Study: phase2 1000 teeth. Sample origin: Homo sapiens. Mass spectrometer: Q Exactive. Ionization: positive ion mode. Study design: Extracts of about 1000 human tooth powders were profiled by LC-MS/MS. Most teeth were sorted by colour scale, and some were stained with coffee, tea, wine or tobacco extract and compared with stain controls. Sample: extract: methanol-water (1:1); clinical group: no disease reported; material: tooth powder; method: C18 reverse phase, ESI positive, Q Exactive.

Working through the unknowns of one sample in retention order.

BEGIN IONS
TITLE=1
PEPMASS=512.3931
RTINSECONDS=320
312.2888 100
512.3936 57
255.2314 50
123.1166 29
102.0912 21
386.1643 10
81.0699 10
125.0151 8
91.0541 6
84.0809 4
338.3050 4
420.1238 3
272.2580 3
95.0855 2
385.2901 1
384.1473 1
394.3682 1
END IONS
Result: C29H54NO6+; most likely C29H53NO6 as [M+H]+. No structure assigned. Confidence 0.76.
Peaks: m/z 81.0699 C6H9+; m/z 84.0809 C5H10N+; m/z 91.0541 C7H7+; m/z 102.0912 C5H12NO+; m/z 123.1166 C9H15+; m/z 255.2314 C16H31O2+; m/z 312.2888 C19H38NO2+; m/z 338.3050 C21H40NO2+; m/z 512.3936 C29H54NO6+ (precursor)
Candidates for C29H53NO6 [M+H]+, with the chance of each: CCCCCCCCCCCCCC(=O)OCCN1C(C)(C)CC(OC(=O)CCC(=O)O)CC1(C)C (in silico) (17%); not listed (83%)

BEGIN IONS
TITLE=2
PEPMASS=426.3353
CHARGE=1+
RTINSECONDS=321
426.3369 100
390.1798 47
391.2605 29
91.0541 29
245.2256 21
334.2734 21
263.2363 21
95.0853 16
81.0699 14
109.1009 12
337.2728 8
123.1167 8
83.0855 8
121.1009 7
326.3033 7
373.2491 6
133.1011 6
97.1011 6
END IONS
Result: Ion formula probably C28H44NO2+. Confidence 0.61.
Peaks: m/z 81.0699 C6H9+; m/z 83.0855 C6H11+; m/z 91.0541 C7H7+; m/z 95.0853 C7H11+; m/z 97.1011 C7H13+; m/z 109.1009 C8H13+; m/z 121.1009 C9H13+; m/z 123.1167 C9H15+; m/z 133.1011 C10H13+; m/z 245.2256 C18H29+; m/z 263.2363 C18H31O+; m/z 326.3033 C20H40NO2+; m/z 334.2734 C21H36NO2+; m/z 426.3369 C28H44NO2+ (precursor)

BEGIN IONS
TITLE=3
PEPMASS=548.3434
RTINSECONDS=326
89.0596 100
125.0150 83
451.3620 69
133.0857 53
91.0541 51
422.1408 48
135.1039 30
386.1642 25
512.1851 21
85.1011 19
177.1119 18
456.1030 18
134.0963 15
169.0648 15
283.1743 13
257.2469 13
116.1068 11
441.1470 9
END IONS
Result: Ion formula probably C24H54NO10S+. A better scan would help confirm this. Confidence 0.89.
Peaks: m/z 85.1011 C6H13+; m/z 89.0596 C4H9O2+; m/z 91.0541 C7H7+; m/z 133.0857 C6H13O3+; m/z 169.0648 C12H9O+; m/z 177.1119 C8H17O4+; m/z 257.2469 C16H33O2+; m/z 283.1743 C12H27O7+; m/z 451.3620 C24H51O7+

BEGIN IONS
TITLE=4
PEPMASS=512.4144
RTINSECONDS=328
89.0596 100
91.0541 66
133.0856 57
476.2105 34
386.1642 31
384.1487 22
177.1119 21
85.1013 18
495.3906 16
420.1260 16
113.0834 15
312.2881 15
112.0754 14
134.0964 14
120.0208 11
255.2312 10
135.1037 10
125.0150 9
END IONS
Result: Ion formula probably C26H58NO8+. Confidence 0.58.
Peaks: m/z 85.1013 C6H13+; m/z 89.0596 C4H9O2+; m/z 91.0541 C7H7+; m/z 120.0208 C7H4O2+•; m/z 133.0856 C6H13O3+; m/z 177.1119 C8H17O4+; m/z 255.2312 C16H31O2+; m/z 495.3906 C26H55O8+
Candidates for C26H54O8 [M+NH4]+, with the chance of each: Dodecylheptaglycol, CCCCCCCCCCCCOCCOCCOCCOCCOCCOCCOCCO (38%); not listed (62%)

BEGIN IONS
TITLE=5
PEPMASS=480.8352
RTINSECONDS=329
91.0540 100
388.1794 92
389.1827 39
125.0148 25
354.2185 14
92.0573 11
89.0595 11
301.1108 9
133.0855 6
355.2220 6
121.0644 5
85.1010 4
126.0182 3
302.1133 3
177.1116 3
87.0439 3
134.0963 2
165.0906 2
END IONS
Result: Small ions: 91.0540 C7H7+, 89.0595 C4H9O2+. Commonly read as 91.0540 (benzyl or tropylium), though other structures fit.

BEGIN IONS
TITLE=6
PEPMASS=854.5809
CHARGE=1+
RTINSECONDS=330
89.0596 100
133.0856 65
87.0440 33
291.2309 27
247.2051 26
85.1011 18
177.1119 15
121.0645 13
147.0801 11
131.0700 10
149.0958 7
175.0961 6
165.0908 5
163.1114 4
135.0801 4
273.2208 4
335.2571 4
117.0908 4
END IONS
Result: [M+NH4]+ of C43H80O15; a weak lead is CCCCCCCCCc1ccc(OCCOCCOCCOCCOCCOCCOCCOCCOCCOCCOCCOCCOCCOCCO)cc1 or something close to it. Confidence 0.52.
Peaks: m/z 85.1011 C6H13+; m/z 87.0440 C4H7O2+; m/z 89.0596 C4H9O2+; m/z 121.0645 C8H9O+; m/z 131.0700 C6H11O3+; m/z 133.0856 C6H13O3+; m/z 147.0801 C10H11O+; m/z 149.0958 C10H13O+; m/z 163.1114 C11H15O+; m/z 165.0908 C10H13O2+; m/z 175.0961 C8H15O4+; m/z 177.1119 C8H17O4+; m/z 247.2051 C17H27O+; m/z 291.2309 C19H31O2+
Candidates for C43H80O15 [M+NH4]+, with the chance of each: CCCCCCCCCc1ccc(OCCOCCOCCOCCOCCOCCOCCOCCOCCOCCOCCOCCOCCOCCO)cc1 (33%); CCC(C)CCC(CC)c1ccc(OCCOCCOCCOCCOCCOCCOCCOCCOCCOCCOCCOCCOCCOCCO)cc1 (6%); CCCCCCC(C)(C)c1ccc(OCCOCCOCCOCCOCCOCCOCCOCCOCCOCCOCCOCCOCCOCCO)cc1 (4%); not listed (57%)

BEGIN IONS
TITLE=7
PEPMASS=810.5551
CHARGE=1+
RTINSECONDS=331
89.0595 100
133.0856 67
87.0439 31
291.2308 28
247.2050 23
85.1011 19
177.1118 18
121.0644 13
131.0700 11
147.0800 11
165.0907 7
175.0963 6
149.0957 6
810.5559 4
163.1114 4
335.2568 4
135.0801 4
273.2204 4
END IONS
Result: [M+NH4]+ of C41H76O14; a weak lead is CCCCCCCCCc1ccc(OCCOCCOCCOCCOCCOCCOCCOCCOCCOCCOCCOCCOCCO)cc1 or something close to it. Likely class: Phenol ethers. Confidence 0.52.
Peaks: m/z 85.1011 C6H13+; m/z 87.0439 C4H7O2+; m/z 89.0595 C4H9O2+; m/z 121.0644 C8H9O+; m/z 131.0700 C6H11O3+; m/z 133.0856 C6H13O3+; m/z 147.0800 C10H11O+; m/z 149.0957 C10H13O+; m/z 163.1114 C11H15O+; m/z 165.0907 C10H13O2+; m/z 175.0963 C8H15O4+; m/z 177.1118 C8H17O4+; m/z 247.2050 C17H27O+; m/z 291.2308 C19H31O2+; m/z 810.5559 C41H80NO14+ (precursor)
Candidates for C41H76O14 [M+NH4]+, with the chance of each: CCCCCCCCCc1ccc(OCCOCCOCCOCCOCCOCCOCCOCCOCCOCCOCCOCCOCCO)cc1 (23%); CCCCCCC(C)(C)c1ccc(OCCOCCOCCOCCOCCOCCOCCOCCOCCOCCOCCOCCOCCO)cc1 (5%); CCC(C)CCC(CC)c1ccc(OCCOCCOCCOCCOCCOCCOCCOCCOCCOCCOCCOCCOCCO)cc1 (5%); CCCCCC(C)(CC)c1ccc(OCCOCCOCCOCCOCCOCCOCCOCCOCCOCCOCCOCCOCCO)cc1 (3%); not listed (64%)

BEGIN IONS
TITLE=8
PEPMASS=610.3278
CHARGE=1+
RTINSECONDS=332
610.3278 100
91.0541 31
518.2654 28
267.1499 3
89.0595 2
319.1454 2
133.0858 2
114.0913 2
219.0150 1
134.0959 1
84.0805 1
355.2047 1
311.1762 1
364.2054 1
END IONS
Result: Small ions: 133.0858 C6H13O3+, 114.0913 C6H12NO+, 91.0541 C7H7+, 89.0595 C4H9O2+. Commonly read as 91.0541 (benzyl or tropylium), though other structures fit.

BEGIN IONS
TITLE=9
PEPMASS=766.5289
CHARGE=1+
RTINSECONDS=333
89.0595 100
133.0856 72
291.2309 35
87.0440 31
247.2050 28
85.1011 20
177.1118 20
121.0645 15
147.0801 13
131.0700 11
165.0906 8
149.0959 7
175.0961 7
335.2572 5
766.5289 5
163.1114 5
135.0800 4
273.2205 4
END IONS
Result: [M+NH4]+ of C39H72O13; a weak lead is CCCCCCCCCc1ccc(OCCOCCOCCOCCOCCOCCOCCOCCOCCOCCOCCOCCO)cc1 or something close to it. Confidence 0.52.
Peaks: m/z 85.1011 C6H13+; m/z 87.0440 C4H7O2+; m/z 89.0595 C4H9O2+; m/z 121.0645 C8H9O+; m/z 131.0700 C6H11O3+; m/z 133.0856 C6H13O3+; m/z 135.0800 C9H11O+; m/z 147.0801 C10H11O+; m/z 149.0959 C10H13O+; m/z 163.1114 C11H15O+; m/z 165.0906 C10H13O2+; m/z 175.0961 C8H15O4+; m/z 177.1118 C8H17O4+; m/z 247.2050 C17H27O+; m/z 273.2205 C19H29O+; m/z 291.2309 C19H31O2+; m/z 335.2572 C21H35O3+; m/z 766.5289 C39H76NO13+ (precursor)
Candidates for C39H72O13 [M+NH4]+, with the chance of each: CCCCCCCCCc1ccc(OCCOCCOCCOCCOCCOCCOCCOCCOCCOCCOCCOCCO)cc1 (33%); CCCCCCC(C)(C)c1ccc(OCCOCCOCCOCCOCCOCCOCCOCCOCCOCCOCCOCCO)cc1 (4%); not listed (63%)

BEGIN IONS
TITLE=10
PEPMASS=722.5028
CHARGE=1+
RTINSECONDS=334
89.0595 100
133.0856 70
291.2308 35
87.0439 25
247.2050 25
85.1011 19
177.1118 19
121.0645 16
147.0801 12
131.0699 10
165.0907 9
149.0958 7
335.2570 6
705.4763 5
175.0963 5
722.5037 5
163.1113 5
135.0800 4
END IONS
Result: [M+NH4]+ of C37H68O12; a weak lead is CCCCCCCCCc1ccc(OCCOCCOCCOCCOCCOCCOCCOCCOCCOCCOCCO)cc1 or something close to it. Likely class: Phenol ethers. Confidence 0.52.
Peaks: m/z 85.1011 C6H13+; m/z 87.0439 C4H7O2+; m/z 89.0595 C4H9O2+; m/z 121.0645 C8H9O+; m/z 131.0699 C6H11O3+; m/z 133.0856 C6H13O3+; m/z 135.0800 C9H11O+; m/z 147.0801 C10H11O+; m/z 149.0958 C10H13O+; m/z 163.1113 C11H15O+; m/z 165.0907 C10H13O2+; m/z 175.0963 C8H15O4+; m/z 177.1118 C8H17O4+; m/z 247.2050 C17H27O+; m/z 291.2308 C19H31O2+; m/z 335.2570 C21H35O3+; m/z 705.4763 C37H69O12+; m/z 722.5037 C37H72NO12+ (precursor)
Candidates for C37H68O12 [M+NH4]+, with the chance of each: CCCCCCCCCc1ccc(OCCOCCOCCOCCOCCOCCOCCOCCOCCOCCOCCO)cc1 (34%); CCCCCCC(C)(C)c1ccc(OCCOCCOCCOCCOCCOCCOCCOCCOCCOCCOCCO)cc1 (9%); CCC(C)CCC(CC)c1ccc(OCCOCCOCCOCCOCCOCCOCCOCCOCCOCCOCCO)cc1 (4%); not listed (53%)

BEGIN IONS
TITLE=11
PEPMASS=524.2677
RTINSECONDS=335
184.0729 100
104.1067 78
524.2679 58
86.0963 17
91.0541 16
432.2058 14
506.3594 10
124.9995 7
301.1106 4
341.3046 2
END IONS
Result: Small ions: 104.1067 C5H14NO+, 91.0541 C7H7+, 86.0963 C5H12N+. Commonly read as 104.1067 (choline), 91.0541 (benzyl or tropylium), though other structures fit. Candidate ion formulas, none certain: C27H44NO5P2+ (score 0.19, explains 92%).

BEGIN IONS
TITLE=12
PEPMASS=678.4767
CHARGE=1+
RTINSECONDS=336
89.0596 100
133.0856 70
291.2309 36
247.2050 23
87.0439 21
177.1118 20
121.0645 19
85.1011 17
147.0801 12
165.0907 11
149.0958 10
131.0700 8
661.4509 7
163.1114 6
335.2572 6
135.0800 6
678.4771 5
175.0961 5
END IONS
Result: [M+NH4]+ of C35H64O11; a weak lead is CCCCCCCCCc1ccc(OCCOCCOCCOCCOCCOCCOCCOCCOCCOCCO)cc1 or something close to it. Likely class: Phenol ethers. Confidence 0.52.
Peaks: m/z 85.1011 C6H13+; m/z 87.0439 C4H7O2+; m/z 89.0596 C4H9O2+; m/z 121.0645 C8H9O+; m/z 131.0700 C6H11O3+; m/z 133.0856 C6H13O3+; m/z 135.0800 C9H11O+; m/z 147.0801 C10H11O+; m/z 149.0958 C10H13O+; m/z 163.1114 C11H15O+; m/z 165.0907 C10H13O2+; m/z 175.0961 C8H15O4+; m/z 177.1118 C8H17O4+; m/z 247.2050 C17H27O+; m/z 291.2309 C19H31O2+; m/z 335.2572 C21H35O3+; m/z 661.4509 C35H65O11+; m/z 678.4771 C35H68NO11+ (precursor)
Candidates for C35H64O11 [M+NH4]+, with the chance of each: CCCCCCCCCc1ccc(OCCOCCOCCOCCOCCOCCOCCOCCOCCOCCO)cc1 (18%); CCCCCCC(C)(C)c1ccc(OCCOCCOCCOCCOCCOCCOCCOCCOCCOCCO)cc1 (14%); CC(C)CC(C)CC(C)c1ccc(OCCOCCOCCOCCOCCOCCOCCOCCOCCOCCO)cc1 (6%); not listed (62%)

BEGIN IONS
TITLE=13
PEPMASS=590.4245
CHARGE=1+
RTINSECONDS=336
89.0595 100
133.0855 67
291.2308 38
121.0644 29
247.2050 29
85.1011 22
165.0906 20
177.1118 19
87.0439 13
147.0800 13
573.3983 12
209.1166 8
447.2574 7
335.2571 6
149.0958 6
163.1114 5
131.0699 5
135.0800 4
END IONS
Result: [M+NH4]+ of C31H56O9; a weak lead is CCCCCCCCCc1ccc(OCCOCCOCCOCCOCCOCCOCCOCCO)cc1 or something close to it. Likely class: Phenol ethers. Confidence 0.52.
Peaks: m/z 85.1011 C6H13+; m/z 87.0439 C4H7O2+; m/z 121.0644 C8H9O+; m/z 131.0699 C6H11O3+; m/z 135.0800 C9H11O+; m/z 147.0800 C10H11O+; m/z 149.0958 C10H13O+; m/z 163.1114 C11H15O+; m/z 165.0906 C10H13O2+; m/z 209.1166 C12H17O3+; m/z 247.2050 C17H27O+; m/z 291.2308 C19H31O2+; m/z 447.2574 C22H39O9+; m/z 573.3983 C31H57O9+
Candidates for C31H56O9 [M+NH4]+, with the chance of each: CCCCCCCCCc1ccc(OCCOCCOCCOCCOCCOCCOCCOCCO)cc1 (30%); CCCCCCC(C)(C)c1ccc(OCCOCCOCCOCCOCCOCCOCCOCCO)cc1 (20%); not listed (50%)

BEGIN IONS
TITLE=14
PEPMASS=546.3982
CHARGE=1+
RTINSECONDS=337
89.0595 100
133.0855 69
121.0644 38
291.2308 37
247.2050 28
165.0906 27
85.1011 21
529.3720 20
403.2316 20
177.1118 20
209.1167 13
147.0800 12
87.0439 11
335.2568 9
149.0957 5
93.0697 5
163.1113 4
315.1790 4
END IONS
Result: [M+NH4]+ of C29H52O8; a weak lead is CCCCCCCCCc1ccc(OCCOCCOCCOCCOCCOCCOCCO)cc1 or something close to it. Likely class: Benzene and substituted derivatives. Confidence 0.52.
Peaks: m/z 85.1011 C6H13+; m/z 87.0439 C4H7O2+; m/z 93.0697 C7H9+; m/z 121.0644 C8H9O+; m/z 147.0800 C10H11O+; m/z 149.0957 C10H13O+; m/z 163.1113 C11H15O+; m/z 165.0906 C10H13O2+; m/z 209.1167 C12H17O3+; m/z 247.2050 C17H27O+; m/z 291.2308 C19H31O2+; m/z 403.2316 C20H35O8+; m/z 529.3720 C29H53O8+
Candidates for C29H52O8 [M+NH4]+, with the chance of each: CCCCCCCCCc1ccc(OCCOCCOCCOCCOCCOCCOCCO)cc1 (22%); CCCCCCC(C)(C)c1ccc(OCCOCCOCCOCCOCCOCCOCCO)cc1 (18%); not listed (60%)

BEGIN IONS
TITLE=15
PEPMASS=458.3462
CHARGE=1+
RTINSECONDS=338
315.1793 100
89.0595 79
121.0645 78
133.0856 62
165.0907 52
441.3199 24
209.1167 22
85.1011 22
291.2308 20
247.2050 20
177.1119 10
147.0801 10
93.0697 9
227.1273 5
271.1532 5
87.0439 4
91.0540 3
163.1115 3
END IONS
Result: [M+NH4]+ of C25H44O6; a weak lead is CCCCCCCCCc1ccc(OCCOCCOCCOCCOCCO)cc1 or something close to it. Likely class: Benzene and substituted derivatives. Confidence 0.51.
Peaks: m/z 85.1011 C6H13+; m/z 93.0697 C7H9+; m/z 121.0645 C8H9O+; m/z 147.0801 C10H11O+; m/z 165.0907 C10H13O2+; m/z 209.1167 C12H17O3+; m/z 227.1273 C12H19O4+; m/z 247.2050 C17H27O+; m/z 271.1532 C14H23O5+; m/z 315.1793 C16H27O6+; m/z 441.3199 C25H45O6+
Candidates for C25H44O6 [M+NH4]+, with the chance of each: CCCCCCC(C)(C)c1ccc(OCCOCCOCCOCCOCCO)cc1 (28%); CCCCCCCCCc1ccc(OCCOCCOCCOCCOCCO)cc1 (14%); not listed (58%)

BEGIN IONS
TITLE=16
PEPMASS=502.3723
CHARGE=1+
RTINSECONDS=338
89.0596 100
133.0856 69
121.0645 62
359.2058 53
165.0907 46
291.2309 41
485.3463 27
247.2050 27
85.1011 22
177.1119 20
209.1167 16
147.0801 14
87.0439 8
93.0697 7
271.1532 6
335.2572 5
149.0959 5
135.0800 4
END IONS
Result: [M+NH4]+ of C27H48O7; a weak lead is CCCCCCCCCc1ccc(OCCOCCOCCOCCOCCOCCO)cc1 or something close to it. Confidence 0.51.
Peaks: m/z 85.1011 C6H13+; m/z 87.0439 C4H7O2+; m/z 93.0697 C7H9+; m/z 121.0645 C8H9O+; m/z 135.0800 C9H11O+; m/z 147.0801 C10H11O+; m/z 149.0959 C10H13O+; m/z 165.0907 C10H13O2+; m/z 209.1167 C12H17O3+; m/z 247.2050 C17H27O+; m/z 271.1532 C14H23O5+; m/z 359.2058 C18H31O7+; m/z 485.3463 C27H49O7+
Candidates for C27H48O7 [M+NH4]+, with the chance of each: CCCCCCC(C)(C)c1ccc(OCCOCCOCCOCCOCCOCCO)cc1 (21%); CCCCCCCCCc1ccc(OCCOCCOCCOCCOCCOCCO)cc1 (14%); not listed (65%)

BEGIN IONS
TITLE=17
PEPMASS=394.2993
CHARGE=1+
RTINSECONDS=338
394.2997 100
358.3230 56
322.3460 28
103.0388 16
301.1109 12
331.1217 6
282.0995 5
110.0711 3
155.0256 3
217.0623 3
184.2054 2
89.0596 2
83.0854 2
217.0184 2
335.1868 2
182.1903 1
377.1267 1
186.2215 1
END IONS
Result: Neutral losses: HCl to 358.3230. Small ions: 103.0388 C4H7O3+.

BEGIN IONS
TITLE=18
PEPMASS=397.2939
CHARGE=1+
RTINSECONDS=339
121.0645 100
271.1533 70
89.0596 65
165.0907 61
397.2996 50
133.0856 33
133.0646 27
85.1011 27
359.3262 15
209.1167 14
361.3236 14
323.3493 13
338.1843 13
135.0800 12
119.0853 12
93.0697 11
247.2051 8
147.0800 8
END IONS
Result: Candidate ion formulas, none certain: C23H41O5+ (score 0.57, explains 81%). Assuming C23H41O5+: assigned ions: 271.1533 C14H23O5+, 247.2051 C17H27O+, 209.1167 C12H17O3+, 165.0907 C10H13O2+, 147.0800 C10H11O+, 135.0800 C9H11O+, 133.0646 C9H9O+, 121.0645 C8H9O+, 119.0853 C9H11+, 93.0697 C7H9+, 85.1011 C6H13+.

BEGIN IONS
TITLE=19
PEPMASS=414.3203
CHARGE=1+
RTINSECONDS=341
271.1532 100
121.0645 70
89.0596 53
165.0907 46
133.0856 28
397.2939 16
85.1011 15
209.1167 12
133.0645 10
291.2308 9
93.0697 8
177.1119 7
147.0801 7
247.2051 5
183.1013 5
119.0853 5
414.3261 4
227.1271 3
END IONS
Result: C23H44NO5+; most likely C23H40O5 as [M+NH4]+. No structure assigned. Confidence 1.00.
Peaks: m/z 85.1011 C6H13+; m/z 93.0697 C7H9+; m/z 119.0853 C9H11+; m/z 121.0645 C8H9O+; m/z 133.0645 C9H9O+; m/z 147.0801 C10H11O+; m/z 165.0907 C10H13O2+; m/z 183.1013 C10H15O3+; m/z 209.1167 C12H17O3+; m/z 271.1532 C14H23O5+; m/z 397.2939 C23H41O5+
Candidates for C23H40O5 [M+NH4]+, with the chance of each: CCCCCCC(C)(C)c1ccc(OCCOCCOCCOCCO)cc1 (30%); not listed (70%)

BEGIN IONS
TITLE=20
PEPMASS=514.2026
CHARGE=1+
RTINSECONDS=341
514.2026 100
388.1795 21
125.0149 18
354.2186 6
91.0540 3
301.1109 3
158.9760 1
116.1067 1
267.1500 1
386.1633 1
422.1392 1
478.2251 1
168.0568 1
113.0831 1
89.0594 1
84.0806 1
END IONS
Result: Candidate ion formulas, none certain: C20H37NO12P+ (score 0.55, explains 96%). Assuming C20H37NO12P+: fragments: 158.9760 CH3O9+, 116.1067 C6H14NO+, 91.0540 C7H7+.

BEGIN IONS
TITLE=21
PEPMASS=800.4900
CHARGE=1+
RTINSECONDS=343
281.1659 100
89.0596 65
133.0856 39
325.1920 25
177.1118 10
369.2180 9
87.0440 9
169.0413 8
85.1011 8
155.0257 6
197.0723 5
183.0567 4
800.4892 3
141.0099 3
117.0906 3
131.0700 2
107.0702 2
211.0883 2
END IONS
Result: Small ions: 89.0596 C4H9O2+, 87.0440 C4H7O2+, 85.1011 C6H13+. Commonly read as 89.0596 (polyethylene glycol unit), though other structures fit.

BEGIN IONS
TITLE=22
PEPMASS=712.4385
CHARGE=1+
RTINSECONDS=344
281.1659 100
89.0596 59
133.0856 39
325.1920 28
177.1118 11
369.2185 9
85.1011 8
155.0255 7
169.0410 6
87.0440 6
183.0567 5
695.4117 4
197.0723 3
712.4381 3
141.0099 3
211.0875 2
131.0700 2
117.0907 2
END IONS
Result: Candidate ion formulas, none certain: C34H67NO12P+ (score 0.65, explains 100%). Assuming C34H67NO12P+: assigned ions: 325.1920 C18H30O3P+, 177.1118 C8H17O4+, 133.0856 C6H13O3+, 89.0596 C4H9O2+, 87.0440 C4H7O2+, 85.1011 C6H13+.

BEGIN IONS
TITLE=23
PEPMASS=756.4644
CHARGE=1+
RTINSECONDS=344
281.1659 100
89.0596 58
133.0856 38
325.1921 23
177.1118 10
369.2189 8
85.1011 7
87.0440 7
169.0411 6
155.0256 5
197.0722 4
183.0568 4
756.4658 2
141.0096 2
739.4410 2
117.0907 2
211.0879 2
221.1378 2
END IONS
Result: Small ions: 89.0596 C4H9O2+, 87.0440 C4H7O2+, 85.1011 C6H13+. Commonly read as 89.0596 (polyethylene glycol unit), though other structures fit. Candidate ion formulas, none certain: C36H71NO13P+ (score 0.14, explains 100%).

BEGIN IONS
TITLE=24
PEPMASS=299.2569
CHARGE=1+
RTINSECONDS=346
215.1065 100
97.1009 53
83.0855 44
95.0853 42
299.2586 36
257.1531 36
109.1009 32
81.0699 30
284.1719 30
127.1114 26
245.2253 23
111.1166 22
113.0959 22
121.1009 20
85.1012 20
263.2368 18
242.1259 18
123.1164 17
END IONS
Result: C18H35O3+; most likely C18H34O3 as [M+H]+. No structure assigned. Confidence 0.77.
Peaks: m/z 81.0699 C6H9+; m/z 83.0855 C6H11+; m/z 85.1012 C6H13+; m/z 95.0853 C7H11+; m/z 97.1009 C7H13+; m/z 109.1009 C8H13+; m/z 111.1166 C8H15+; m/z 113.0959 C7H13O+; m/z 121.1009 C9H13+; m/z 123.1164 C9H15+; m/z 127.1114 C8H15O+; m/z 245.2253 C18H29+; m/z 263.2368 C18H31O+; m/z 299.2586 C18H35O3+ (precursor)
Candidates for C18H34O3 [M+H]+, with the chance of each: FA 18:1+1O, CCCCCCCCC1OC1CCCCCCCC(=O)O (30%); 10-Oxooctadecanoic acid, CCCCCCCCC(=O)CCCCCCCCC(=O)O (5%); 12-Oxooctadecanoic acid, CCCCCCC(=O)CCCCCCCCCCC(=O)O (4%); not listed (61%)

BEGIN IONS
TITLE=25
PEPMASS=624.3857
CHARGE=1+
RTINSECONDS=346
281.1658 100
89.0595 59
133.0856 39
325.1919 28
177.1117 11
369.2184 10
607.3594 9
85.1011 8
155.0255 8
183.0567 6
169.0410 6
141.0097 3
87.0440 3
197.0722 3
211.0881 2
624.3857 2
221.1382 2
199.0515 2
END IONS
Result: Candidate ion formulas, none certain: C30H59NO10P+ (score 0.85, explains 95%). Assuming C30H59NO10P+: peaks explained: 607.3594 C30H56O10P+, 325.1919 C18H30O3P+, 177.1117 C8H17O4+, 133.0856 C6H13O3+, 89.0595 C4H9O2+, 85.1011 C6H13+.
